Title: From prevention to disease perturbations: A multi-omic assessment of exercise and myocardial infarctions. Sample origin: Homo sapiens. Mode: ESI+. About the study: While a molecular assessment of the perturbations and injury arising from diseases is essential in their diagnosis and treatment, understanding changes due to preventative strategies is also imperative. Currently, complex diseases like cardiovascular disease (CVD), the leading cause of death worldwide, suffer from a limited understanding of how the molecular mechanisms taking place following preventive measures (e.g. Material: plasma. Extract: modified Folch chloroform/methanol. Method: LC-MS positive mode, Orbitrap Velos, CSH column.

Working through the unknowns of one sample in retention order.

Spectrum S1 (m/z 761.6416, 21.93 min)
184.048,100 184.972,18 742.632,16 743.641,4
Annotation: Ion formula probably C43H88N2O6P+. The selected precursor is its M+2 isotope peak.

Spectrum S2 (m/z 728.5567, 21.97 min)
337.255,26 392.258,100[C26H34NO2+] 710.531,12
Annotation: A weak lead: PE O-36:3, C41H78NO7P, [M+H]+. A better scan would help confirm this.

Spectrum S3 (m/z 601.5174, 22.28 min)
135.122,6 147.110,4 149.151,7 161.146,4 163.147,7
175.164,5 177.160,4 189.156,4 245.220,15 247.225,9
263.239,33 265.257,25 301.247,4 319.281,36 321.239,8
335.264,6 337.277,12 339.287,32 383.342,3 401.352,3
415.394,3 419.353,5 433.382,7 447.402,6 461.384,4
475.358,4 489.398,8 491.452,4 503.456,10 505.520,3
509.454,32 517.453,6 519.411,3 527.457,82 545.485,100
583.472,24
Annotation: Ion formula probably C39H69O4+.

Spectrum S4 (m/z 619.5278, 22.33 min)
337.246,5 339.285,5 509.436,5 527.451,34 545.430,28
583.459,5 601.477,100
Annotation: Composition C39H71O5+; not identified further. A better scan would help confirm this. Some main peaks are unassigned, so the spectrum may be mixed.

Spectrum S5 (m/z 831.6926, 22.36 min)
125.000,4 184.073,100[C5H15NO4P+]
Annotation: C47H96N2O7P+; most likely C47H95N2O7P as [M+H]+. No structure assigned.

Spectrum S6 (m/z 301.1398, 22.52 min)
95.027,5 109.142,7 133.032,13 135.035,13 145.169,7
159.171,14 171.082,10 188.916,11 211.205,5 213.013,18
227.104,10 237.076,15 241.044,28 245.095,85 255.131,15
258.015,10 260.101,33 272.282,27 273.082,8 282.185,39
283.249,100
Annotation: Ion formula probably C16H22NaO4+. A better scan would help confirm this.

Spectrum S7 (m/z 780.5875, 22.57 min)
294.291,3 389.282,44[C21H42O4P+] 392.230,100 392.850,3 639.541,4
762.522,18
Annotation: Composition C45H83NO7P+; not identified further. Class: Glycerophospholipids. A better scan would help confirm this.

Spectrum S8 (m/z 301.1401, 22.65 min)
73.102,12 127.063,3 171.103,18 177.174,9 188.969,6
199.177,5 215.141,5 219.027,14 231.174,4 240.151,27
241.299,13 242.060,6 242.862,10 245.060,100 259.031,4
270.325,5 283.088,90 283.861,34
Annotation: Ion formula probably C16H22NaO4+. A better scan would help confirm this.

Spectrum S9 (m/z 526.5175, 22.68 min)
255.232,6[C16H31O2+] 270.279,55[C17H36NO+] 271.283,7 283.263,43[C18H35O2+] 284.267,6
288.290,3[C17H38NO2+] 298.310,8[C19H40NO+] 526.519,100[precursor]
Annotation: Composition C33H68NO3+; not identified further. A better scan would help confirm this.

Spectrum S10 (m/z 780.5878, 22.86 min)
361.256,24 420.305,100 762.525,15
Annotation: Ion formula probably C45H83NO7P+. A better scan would help confirm this.

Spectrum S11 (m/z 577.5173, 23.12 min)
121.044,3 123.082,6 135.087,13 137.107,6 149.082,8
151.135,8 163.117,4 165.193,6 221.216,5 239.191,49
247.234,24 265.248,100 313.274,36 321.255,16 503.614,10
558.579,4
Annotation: Ion formula probably C37H69O4+. Some main peaks are unassigned, so the spectrum may be mixed.

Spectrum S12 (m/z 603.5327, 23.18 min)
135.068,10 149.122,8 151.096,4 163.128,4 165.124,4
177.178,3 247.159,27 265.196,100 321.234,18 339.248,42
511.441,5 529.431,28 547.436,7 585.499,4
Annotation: Composition C39H71O4+; not identified further. A better scan would help confirm this.

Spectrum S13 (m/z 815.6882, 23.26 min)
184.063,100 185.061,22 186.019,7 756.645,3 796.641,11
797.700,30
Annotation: A weak lead: SM 42:2;O2, C47H93N2O6P, [M+H]+. The selected precursor is its M+2 isotope peak.

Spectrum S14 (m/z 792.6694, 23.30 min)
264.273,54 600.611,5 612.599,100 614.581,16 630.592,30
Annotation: Composition C48H90NO7+; not identified further. A better scan would help confirm this.

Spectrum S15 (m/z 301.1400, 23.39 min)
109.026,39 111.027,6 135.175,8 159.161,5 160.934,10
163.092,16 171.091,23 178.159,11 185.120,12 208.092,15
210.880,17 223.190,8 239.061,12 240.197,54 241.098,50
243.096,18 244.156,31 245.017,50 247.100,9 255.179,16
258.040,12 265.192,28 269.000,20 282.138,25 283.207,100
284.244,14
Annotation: Ion formula probably C16H22NaO4+. A better scan would help confirm this.
